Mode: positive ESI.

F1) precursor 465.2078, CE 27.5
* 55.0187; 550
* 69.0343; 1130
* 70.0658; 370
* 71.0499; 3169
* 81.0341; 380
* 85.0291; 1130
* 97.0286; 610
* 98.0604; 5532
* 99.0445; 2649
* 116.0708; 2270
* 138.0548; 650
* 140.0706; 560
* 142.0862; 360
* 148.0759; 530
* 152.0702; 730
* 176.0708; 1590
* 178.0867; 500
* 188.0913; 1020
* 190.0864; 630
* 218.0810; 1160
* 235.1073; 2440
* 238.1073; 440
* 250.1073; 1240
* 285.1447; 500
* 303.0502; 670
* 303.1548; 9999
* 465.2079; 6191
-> Tentatively COC1=C(NC(CCC(N)=O)COC2OC(CO)C(O)C(O)C2O)CC(O)(CO)CC1=O or a related isomer (C19H32N2O11, [M+H]+).
Structure candidates for C19H32N2O11 [M+H]+, most likely first: 26% COC1=C(NC(CCC(N)=O)COC2OC(CO)C(O)C(O)C2O)CC(O)(CO)CC1=O; 13% COC1=C(NC(CCC(N)=O)COC2C(CO)OC(O)C(O)C2O)CC(O)(CO)CC1=O; 61% other
Assigned peaks: 465.2079 = C19H33N2O11+ (precursor); 303.1548 = C13H23N2O6+; 285.1447 = C13H21N2O5+; 250.1073 = C13H16NO4+; 238.1073 = C12H16NO4+; 235.1073 = C12H15N2O3+; 218.0810 = C12H12NO3+; 190.0864 = C11H12NO2+; 188.0913 = C8H14NO4+; 178.0867 = C10H12NO2+; 176.0708 = C10H10NO2+; 152.0702 = C8H10NO2+; 148.0759 = C9H10NO+; 140.0706 = C7H10NO2+; 138.0548 = C7H8NO2+; 116.0708 = C5H10NO2+; 99.0445 = C5H7O2+; 98.0604 = C5H8NO+; 97.0286 = C5H5O2+; 85.0291 = C4H5O2+; 71.0499 = C4H7O+; 69.0343 = C4H5O+; 55.0187 = C3H3O+

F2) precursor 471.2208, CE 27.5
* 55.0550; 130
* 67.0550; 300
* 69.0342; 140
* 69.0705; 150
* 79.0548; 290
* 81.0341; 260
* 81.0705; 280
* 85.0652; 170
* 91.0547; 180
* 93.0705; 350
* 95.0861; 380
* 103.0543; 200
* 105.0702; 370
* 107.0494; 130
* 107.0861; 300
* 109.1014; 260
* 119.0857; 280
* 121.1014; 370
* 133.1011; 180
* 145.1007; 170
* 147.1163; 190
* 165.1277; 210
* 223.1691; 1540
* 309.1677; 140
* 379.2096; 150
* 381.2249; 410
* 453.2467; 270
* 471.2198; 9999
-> Neutral losses: C12H20O10 to 147.1163. Low-mass fragments fit 165.1277 C11H17O+, 145.1007 C11H13+, 133.1011 C10H13+, 121.1014 C9H13+, 119.0857 C9H11+, 109.1014 C8H13+, 107.0861 C8H11+, 107.0494 C7H7O+, 105.0702 C8H9+, 103.0543 C8H7+, 95.0861 C7H11+, 93.0705 C7H9+, 91.0547 C7H7+, 85.0652 C5H9O+, 81.0341 C5H5O+, 69.0705 C5H9+.

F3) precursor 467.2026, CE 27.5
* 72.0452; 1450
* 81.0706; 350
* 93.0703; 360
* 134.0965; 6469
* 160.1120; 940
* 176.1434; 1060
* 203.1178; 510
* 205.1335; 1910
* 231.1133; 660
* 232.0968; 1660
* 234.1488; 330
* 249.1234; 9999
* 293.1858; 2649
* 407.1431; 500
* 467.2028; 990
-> Formula candidates: C22H31N2O9+ (score 0.84, explains 85%). If right, neutral C22H30N2O9, [M+H]+. If C22H31N2O9+: fragments: 293.1858 C16H25N2O3+, 249.1234 C13H17N2O3+, 232.0968 C13H14NO3+, 231.1133 C13H15N2O2+, 205.1335 C12H17N2O+, 203.1178 C12H15N2O+, 176.1434 C12H18N+, 160.1120 C11H14N+, 134.0965 C9H12N+, 72.0452 C3H6NO+.

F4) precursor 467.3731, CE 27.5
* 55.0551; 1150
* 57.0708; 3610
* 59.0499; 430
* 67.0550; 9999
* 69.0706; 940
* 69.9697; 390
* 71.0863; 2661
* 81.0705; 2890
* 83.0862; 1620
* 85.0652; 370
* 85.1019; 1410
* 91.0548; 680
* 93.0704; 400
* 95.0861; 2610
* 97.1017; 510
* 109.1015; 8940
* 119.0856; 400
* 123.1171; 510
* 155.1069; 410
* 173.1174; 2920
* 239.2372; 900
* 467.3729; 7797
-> Ion formula probably C28H51O5+.
Assigned peaks: 467.3729 = C28H51O5+ (precursor); 239.2372 = C16H31O+; 173.1174 = C9H17O3+; 155.1069 = C9H15O2+; 123.1171 = C9H15+; 119.0856 = C9H11+; 109.1015 = C8H13+; 97.1017 = C7H13+; 95.0861 = C7H11+; 93.0704 = C7H9+; 91.0548 = C7H7+; 85.1019 = C6H13+; 83.0862 = C6H11+; 81.0705 = C6H9+; 71.0863 = C5H11+; 69.0706 = C5H9+; 67.0550 = C5H7+; 59.0499 = C3H7O+; 57.0708 = C4H9+; 55.0551 = C4H7+

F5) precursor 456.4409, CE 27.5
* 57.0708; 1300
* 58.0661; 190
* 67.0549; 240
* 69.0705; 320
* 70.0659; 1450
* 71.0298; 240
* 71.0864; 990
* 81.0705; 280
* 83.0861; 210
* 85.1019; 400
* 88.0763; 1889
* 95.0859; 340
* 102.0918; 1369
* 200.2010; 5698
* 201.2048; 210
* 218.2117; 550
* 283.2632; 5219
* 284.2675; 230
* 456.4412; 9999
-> Ion formula probably C28H58NO3+.
Assigned peaks: 456.4412 = C28H58NO3+ (precursor); 283.2632 = C18H35O2+; 218.2117 = C12H28NO2+; 200.2010 = C12H26NO+; 95.0859 = C7H11+; 85.1019 = C6H13+; 81.0705 = C6H9+; 71.0864 = C5H11+; 69.0705 = C5H9+; 67.0549 = C5H7+; 57.0708 = C4H9+

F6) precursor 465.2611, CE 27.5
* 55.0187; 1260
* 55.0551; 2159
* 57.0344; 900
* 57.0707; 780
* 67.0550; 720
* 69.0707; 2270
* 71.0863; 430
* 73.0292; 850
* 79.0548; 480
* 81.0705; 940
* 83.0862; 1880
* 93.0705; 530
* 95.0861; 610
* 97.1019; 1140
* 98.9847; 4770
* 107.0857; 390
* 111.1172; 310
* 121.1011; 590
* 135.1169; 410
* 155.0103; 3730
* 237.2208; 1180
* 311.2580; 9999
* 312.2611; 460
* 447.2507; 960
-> Tentatively the lipid LPG 16:1 (C22H43O9P, [M+H-H2O]+).
Assigned peaks: 447.2507 = C22H40O7P+ (H2O lost); 311.2580 = C19H35O3+; 237.2208 = C16H29O+; 155.0103 = C3H8O5P+; 135.1169 = C10H15+; 121.1011 = C9H13+; 98.9847 = H4O4P+; 97.1019 = C7H13+; 95.0861 = C7H11+; 93.0705 = C7H9+; 83.0862 = C6H11+; 81.0705 = C6H9+; 79.0548 = C6H7+; 73.0292 = C3H5O2+; 71.0863 = C5H11+; 69.0707 = C5H9+; 67.0550 = C5H7+; 57.0707 = C4H9+; 57.0344 = C3H5O+; 55.0551 = C4H7+; 55.0187 = C3H3O+

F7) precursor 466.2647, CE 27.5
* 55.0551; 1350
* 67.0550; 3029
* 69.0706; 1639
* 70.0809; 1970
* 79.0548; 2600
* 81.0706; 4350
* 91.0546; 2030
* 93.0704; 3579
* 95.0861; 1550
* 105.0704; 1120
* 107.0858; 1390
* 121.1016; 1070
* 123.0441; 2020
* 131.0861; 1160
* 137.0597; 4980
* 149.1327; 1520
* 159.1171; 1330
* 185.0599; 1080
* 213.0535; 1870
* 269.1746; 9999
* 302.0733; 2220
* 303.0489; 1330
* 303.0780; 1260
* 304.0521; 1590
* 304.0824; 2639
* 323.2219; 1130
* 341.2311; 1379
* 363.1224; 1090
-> Ion C21H40NO10+, likely [M+NH4]+ of C21H36O10; structure open.
Assigned peaks: 323.2219 = C19H31O4+; 269.1746 = C15H25O4+; 185.0599 = C12H9O2+; 159.1171 = C12H15+; 149.1327 = C11H17+; 137.0597 = C8H9O2+; 131.0861 = C10H11+; 123.0441 = C7H7O2+; 121.1016 = C9H13+; 107.0858 = C8H11+; 105.0704 = C8H9+; 95.0861 = C7H11+; 93.0704 = C7H9+; 91.0546 = C7H7+; 81.0706 = C6H9+; 79.0548 = C6H7+; 69.0706 = C5H9+; 67.0550 = C5H7+; 55.0551 = C4H7+

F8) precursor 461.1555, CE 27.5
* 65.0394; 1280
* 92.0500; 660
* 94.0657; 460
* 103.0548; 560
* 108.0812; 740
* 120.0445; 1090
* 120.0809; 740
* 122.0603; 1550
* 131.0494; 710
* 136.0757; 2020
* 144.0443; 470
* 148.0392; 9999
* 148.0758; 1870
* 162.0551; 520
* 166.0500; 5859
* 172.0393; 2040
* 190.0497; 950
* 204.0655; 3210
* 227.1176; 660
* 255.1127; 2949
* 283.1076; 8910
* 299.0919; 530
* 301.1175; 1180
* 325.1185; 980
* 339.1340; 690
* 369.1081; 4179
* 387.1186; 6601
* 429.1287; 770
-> Ion C22H25N2O9+, likely [M+H]+ of C22H24N2O9; structure open.
Assigned peaks: 429.1287 = C21H21N2O8+ (CH4O lost); 387.1186 = C19H19N2O7+ (C3H6O2 lost); 369.1081 = C19H17N2O6+ (C3H8O3 lost); 339.1340 = C19H19N2O4+; 325.1185 = C18H17N2O4+; 301.1175 = C16H17N2O4+; 299.0919 = C17H15O5+; 283.1076 = C16H15N2O3+; 255.1127 = C15H15N2O2+; 227.1176 = C14H15N2O+; 204.0655 = C11H10NO3+; 190.0497 = C10H8NO3+; 172.0393 = C10H6NO2+; 166.0500 = C8H8NO3+; 162.0551 = C9H8NO2+; 148.0758 = C9H10NO+; 148.0392 = C8H6NO2+; 144.0443 = C9H6NO+; 136.0757 = C8H10NO+; 131.0494 = C9H7O+; 122.0603 = C7H8NO+; 120.0809 = C8H10N+; 120.0445 = C7H6NO+; 108.0812 = C7H10N+; 103.0548 = C8H7+; 94.0657 = C6H8N+; 92.0500 = C6H6N+; 65.0394 = C5H5+

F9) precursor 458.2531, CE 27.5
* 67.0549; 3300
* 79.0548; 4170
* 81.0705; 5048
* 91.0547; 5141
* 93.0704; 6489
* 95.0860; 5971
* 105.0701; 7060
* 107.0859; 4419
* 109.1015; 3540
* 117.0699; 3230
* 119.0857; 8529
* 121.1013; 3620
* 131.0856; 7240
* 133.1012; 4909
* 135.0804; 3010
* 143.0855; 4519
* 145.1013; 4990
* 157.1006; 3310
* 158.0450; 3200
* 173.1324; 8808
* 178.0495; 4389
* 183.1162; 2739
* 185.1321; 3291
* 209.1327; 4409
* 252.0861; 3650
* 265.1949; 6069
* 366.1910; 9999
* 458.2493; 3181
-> Ion formula probably C26H36NO6+.
Assigned peaks: 458.2493 = C26H36NO6+ (precursor); 366.1910 = C19H28NO6+ (C7H8 lost); 265.1949 = C20H25+; 252.0861 = C12H14NO5+; 209.1327 = C16H17+; 185.1321 = C14H17+; 183.1162 = C14H15+; 178.0495 = C9H8NO3+; 173.1324 = C13H17+; 158.0450 = C6H8NO4+; 157.1006 = C12H13+; 145.1013 = C11H13+; 143.0855 = C11H11+; 135.0804 = C9H11O+; 133.1012 = C10H13+; 131.0856 = C10H11+; 121.1013 = C9H13+; 119.0857 = C9H11+; 117.0699 = C9H9+; 109.1015 = C8H13+; 107.0859 = C8H11+; 105.0701 = C8H9+; 95.0860 = C7H11+; 93.0704 = C7H9+; 91.0547 = C7H7+; 81.0705 = C6H9+; 79.0548 = C6H7+; 67.0549 = C5H7+

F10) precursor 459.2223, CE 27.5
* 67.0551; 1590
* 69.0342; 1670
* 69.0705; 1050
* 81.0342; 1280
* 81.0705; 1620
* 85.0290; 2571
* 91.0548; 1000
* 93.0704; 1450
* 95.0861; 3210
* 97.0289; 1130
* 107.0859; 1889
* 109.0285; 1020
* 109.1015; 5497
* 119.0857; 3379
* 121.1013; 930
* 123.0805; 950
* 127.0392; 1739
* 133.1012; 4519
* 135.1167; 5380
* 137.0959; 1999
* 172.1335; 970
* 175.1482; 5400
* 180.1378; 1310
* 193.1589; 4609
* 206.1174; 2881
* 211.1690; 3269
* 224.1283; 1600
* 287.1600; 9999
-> Ion formula C22H35O10+; adduct and structure open. Likely class: Fatty Acyls.
Assigned peaks: 211.1690 = C13H23O2+; 193.1589 = C13H21O+; 175.1482 = C13H19+; 137.0959 = C9H13O+; 135.1167 = C10H15+; 133.1012 = C10H13+; 127.0392 = C6H7O3+; 123.0805 = C8H11O+; 121.1013 = C9H13+; 119.0857 = C9H11+; 109.1015 = C8H13+; 109.0285 = C6H5O2+; 107.0859 = C8H11+; 97.0289 = C5H5O2+; 95.0861 = C7H11+; 93.0704 = C7H9+; 91.0548 = C7H7+; 85.0290 = C4H5O2+; 81.0705 = C6H9+; 81.0342 = C5H5O+; 69.0705 = C5H9+; 69.0342 = C4H5O+; 67.0551 = C5H7+

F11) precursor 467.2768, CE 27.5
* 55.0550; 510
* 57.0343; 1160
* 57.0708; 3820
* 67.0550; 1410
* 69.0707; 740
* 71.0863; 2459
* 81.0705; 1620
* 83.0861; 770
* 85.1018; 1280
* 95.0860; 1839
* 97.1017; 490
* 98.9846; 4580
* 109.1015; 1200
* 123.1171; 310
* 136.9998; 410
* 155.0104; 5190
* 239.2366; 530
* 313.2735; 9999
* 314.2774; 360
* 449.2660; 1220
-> Ion formula probably C22H44O8P+. Likely class: Glycerophospholipids.
Assigned peaks: 449.2660 = C22H42O7P+ (H2O lost); 313.2735 = C19H37O3+; 239.2366 = C16H31O+; 155.0104 = C3H8O5P+; 136.9998 = C3H6O4P+; 109.1015 = C8H13+; 98.9846 = H4O4P+; 97.1017 = C7H13+; 95.0860 = C7H11+; 85.1018 = C6H13+; 83.0861 = C6H11+; 81.0705 = C6H9+; 71.0863 = C5H11+; 69.0707 = C5H9+; 67.0550 = C5H7+; 57.0708 = C4H9+; 57.0343 = C3H5O+; 55.0550 = C4H7+

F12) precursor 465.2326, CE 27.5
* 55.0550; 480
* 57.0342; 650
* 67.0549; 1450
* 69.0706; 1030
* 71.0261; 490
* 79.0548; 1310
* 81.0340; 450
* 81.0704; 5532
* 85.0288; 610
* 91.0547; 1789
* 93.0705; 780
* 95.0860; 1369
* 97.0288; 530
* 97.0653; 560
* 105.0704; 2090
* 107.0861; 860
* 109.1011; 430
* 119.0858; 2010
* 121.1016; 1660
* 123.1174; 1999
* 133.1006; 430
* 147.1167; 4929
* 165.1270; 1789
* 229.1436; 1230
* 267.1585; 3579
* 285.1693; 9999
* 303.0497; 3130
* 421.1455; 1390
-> Ion C21H37O11+, likely [M+H]+ of C21H36O11; structure open.
Assigned peaks: 285.1693 = C15H25O5+; 267.1585 = C15H23O4+; 229.1436 = C12H21O4+; 165.1270 = C11H17O+; 147.1167 = C11H15+; 133.1006 = C10H13+; 123.1174 = C9H15+; 121.1016 = C9H13+; 119.0858 = C9H11+; 109.1011 = C8H13+; 107.0861 = C8H11+; 105.0704 = C8H9+; 97.0653 = C6H9O+; 97.0288 = C5H5O2+; 95.0860 = C7H11+; 93.0705 = C7H9+; 91.0547 = C7H7+; 85.0288 = C4H5O2+; 81.0704 = C6H9+; 81.0340 = C5H5O+; 79.0548 = C6H7+; 69.0706 = C5H9+; 67.0549 = C5H7+; 57.0342 = C3H5O+; 55.0550 = C4H7+

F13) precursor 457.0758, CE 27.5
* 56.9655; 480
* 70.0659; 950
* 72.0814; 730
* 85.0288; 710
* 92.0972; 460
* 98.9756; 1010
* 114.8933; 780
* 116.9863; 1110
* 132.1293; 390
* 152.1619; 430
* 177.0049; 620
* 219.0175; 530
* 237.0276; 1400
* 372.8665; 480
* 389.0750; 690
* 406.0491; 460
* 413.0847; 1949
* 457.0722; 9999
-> Low-mass fragments fit 85.0288 C4H5O2+, 72.0814 C4H10N+.

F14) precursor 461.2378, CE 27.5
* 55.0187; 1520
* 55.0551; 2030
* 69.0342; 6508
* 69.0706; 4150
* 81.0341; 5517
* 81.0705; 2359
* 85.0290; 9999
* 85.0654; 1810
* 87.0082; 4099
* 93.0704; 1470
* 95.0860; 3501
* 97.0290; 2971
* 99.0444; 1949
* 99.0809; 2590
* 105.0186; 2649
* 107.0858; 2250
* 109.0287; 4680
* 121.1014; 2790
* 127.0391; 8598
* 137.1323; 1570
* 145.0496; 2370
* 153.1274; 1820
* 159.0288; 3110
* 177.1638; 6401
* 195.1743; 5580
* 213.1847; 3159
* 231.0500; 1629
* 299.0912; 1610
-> Ion C22H37O10+, likely [M+H]+ of C22H36O10; structure open.
Assigned peaks: 231.0500 = C9H11O7+; 213.1847 = C13H25O2+; 195.1743 = C13H23O+; 177.1638 = C13H21+; 159.0288 = C6H7O5+; 153.1274 = C10H17O+; 145.0496 = C6H9O4+; 137.1323 = C10H17+; 127.0391 = C6H7O3+; 121.1014 = C9H13+; 109.0287 = C6H5O2+; 107.0858 = C8H11+; 105.0186 = C3H5O4+; 99.0809 = C6H11O+; 99.0444 = C5H7O2+; 97.0290 = C5H5O2+; 95.0860 = C7H11+; 93.0704 = C7H9+; 87.0082 = C3H3O3+; 85.0654 = C5H9O+; 85.0290 = C4H5O2+; 81.0705 = C6H9+; 81.0341 = C5H5O+; 69.0706 = C5H9+; 69.0342 = C4H5O+; 55.0551 = C4H7+; 55.0187 = C3H3O+

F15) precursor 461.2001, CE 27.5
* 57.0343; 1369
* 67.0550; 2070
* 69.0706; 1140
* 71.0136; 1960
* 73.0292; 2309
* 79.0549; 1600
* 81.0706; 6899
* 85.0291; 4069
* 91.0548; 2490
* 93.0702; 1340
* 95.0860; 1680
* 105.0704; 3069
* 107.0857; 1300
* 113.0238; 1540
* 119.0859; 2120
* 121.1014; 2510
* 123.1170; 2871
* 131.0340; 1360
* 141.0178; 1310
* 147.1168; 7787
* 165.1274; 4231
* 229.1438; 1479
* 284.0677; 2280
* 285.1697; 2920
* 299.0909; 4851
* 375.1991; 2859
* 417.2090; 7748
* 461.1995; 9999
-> Ion formula probably C21H33O11+.
Assigned peaks: 461.1995 = C21H33O11+ (precursor); 285.1697 = C15H25O5+; 229.1438 = C12H21O4+; 165.1274 = C11H17O+; 147.1168 = C11H15+; 141.0178 = C6H5O4+; 131.0340 = C5H7O4+; 123.1170 = C9H15+; 121.1014 = C9H13+; 119.0859 = C9H11+; 113.0238 = C5H5O3+; 107.0857 = C8H11+; 105.0704 = C8H9+; 95.0860 = C7H11+; 93.0702 = C7H9+; 91.0548 = C7H7+; 85.0291 = C4H5O2+; 81.0706 = C6H9+; 79.0549 = C6H7+; 73.0292 = C3H5O2+; 71.0136 = C3H3O2+; 69.0706 = C5H9+; 67.0550 = C5H7+; 57.0343 = C3H5O+

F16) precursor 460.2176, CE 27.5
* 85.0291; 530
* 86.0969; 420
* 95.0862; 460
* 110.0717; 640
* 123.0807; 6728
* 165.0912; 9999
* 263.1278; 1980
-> Ion formula probably C21H34NO10+.
Assigned peaks: 263.1278 = C15H19O4+; 165.0912 = C10H13O2+; 123.0807 = C8H11O+; 95.0862 = C7H11+; 85.0291 = C4H5O2+

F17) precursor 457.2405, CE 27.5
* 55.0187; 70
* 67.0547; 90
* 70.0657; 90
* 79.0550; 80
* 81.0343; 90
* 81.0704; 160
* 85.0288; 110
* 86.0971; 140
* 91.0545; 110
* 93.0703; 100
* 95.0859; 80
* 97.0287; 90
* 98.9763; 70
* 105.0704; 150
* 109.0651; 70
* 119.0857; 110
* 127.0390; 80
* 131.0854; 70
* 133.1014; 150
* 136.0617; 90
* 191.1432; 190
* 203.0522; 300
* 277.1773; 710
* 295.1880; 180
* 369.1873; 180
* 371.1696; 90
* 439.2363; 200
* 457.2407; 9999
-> Neutral losses: C6H10O5 to 295.1880, C6H12O6 to 277.1773. Low-mass fragments fit 136.0617 C5H6N5+, 133.1014 C10H13+, 131.0854 C10H11+, 127.0390 C6H7O3+, 119.0857 C9H11+, 109.0651 C7H9O+, 105.0704 C8H9+, 97.0287 C5H5O2+, 95.0859 C7H11+, 93.0703 C7H9+, 91.0545 C7H7+, 85.0288 C4H5O2+, 81.0704 C6H9+, 70.0657 C4H8N+, 67.0547 C5H7+. Commonly read as 91.0545 (benzyl or tropylium), though other structures fit.

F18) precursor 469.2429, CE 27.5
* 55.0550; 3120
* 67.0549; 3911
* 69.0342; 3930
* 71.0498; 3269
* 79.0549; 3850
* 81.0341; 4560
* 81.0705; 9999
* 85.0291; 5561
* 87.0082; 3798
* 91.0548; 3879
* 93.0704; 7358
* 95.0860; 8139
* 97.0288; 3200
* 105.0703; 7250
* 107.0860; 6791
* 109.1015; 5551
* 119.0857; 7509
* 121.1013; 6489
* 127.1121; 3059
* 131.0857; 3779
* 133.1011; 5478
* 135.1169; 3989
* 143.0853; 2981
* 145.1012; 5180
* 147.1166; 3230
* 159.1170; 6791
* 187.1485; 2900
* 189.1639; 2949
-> Ion C24H37O9+, likely [M+H]+ of C24H36O9; structure open.
Assigned peaks: 189.1639 = C14H21+; 187.1485 = C14H19+; 159.1170 = C12H15+; 147.1166 = C11H15+; 145.1012 = C11H13+; 143.0853 = C11H11+; 135.1169 = C10H15+; 133.1011 = C10H13+; 131.0857 = C10H11+; 127.1121 = C8H15O+; 121.1013 = C9H13+; 119.0857 = C9H11+; 109.1015 = C8H13+; 107.0860 = C8H11+; 105.0703 = C8H9+; 97.0288 = C5H5O2+; 95.0860 = C7H11+; 93.0704 = C7H9+; 91.0548 = C7H7+; 87.0082 = C3H3O3+; 85.0291 = C4H5O2+; 81.0705 = C6H9+; 81.0341 = C5H5O+; 79.0549 = C6H7+; 71.0498 = C4H7O+; 69.0342 = C4H5O+; 67.0549 = C5H7+; 55.0550 = C4H7+

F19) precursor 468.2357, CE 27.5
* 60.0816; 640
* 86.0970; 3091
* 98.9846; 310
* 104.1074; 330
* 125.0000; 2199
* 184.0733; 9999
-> Tentatively the lipid LPC 12:2;O2 (C20H38NO9P, [M+H]+).
Assigned peaks: 184.0733 = C5H15NO4P+; 125.0000 = C2H6O4P+; 86.0970 = C5H12N+; 60.0816 = C3H10N+

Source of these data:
Source given for the study: Sesbania cannabina
Instrument: Q Exactive
Title: Reference metabolome of Sesbania cannabina, several tissues, redundant spectra removed
